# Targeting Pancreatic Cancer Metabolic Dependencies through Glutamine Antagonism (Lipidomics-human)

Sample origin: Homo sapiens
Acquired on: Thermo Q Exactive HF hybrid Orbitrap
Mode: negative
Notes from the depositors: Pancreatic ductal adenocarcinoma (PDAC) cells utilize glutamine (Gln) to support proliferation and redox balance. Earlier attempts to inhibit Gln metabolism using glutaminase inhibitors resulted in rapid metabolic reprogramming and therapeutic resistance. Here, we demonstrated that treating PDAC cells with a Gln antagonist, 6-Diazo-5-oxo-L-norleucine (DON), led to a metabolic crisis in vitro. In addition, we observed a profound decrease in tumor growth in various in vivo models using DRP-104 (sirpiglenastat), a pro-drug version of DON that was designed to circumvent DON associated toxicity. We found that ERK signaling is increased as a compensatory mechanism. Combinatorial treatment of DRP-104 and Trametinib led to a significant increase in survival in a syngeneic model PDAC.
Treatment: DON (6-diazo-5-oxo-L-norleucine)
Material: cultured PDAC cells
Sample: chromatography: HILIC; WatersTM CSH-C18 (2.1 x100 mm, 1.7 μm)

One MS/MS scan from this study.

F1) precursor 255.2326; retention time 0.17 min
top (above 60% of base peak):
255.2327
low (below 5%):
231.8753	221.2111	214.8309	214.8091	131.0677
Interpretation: Best ion formula, uncertain: C16H31O2-.
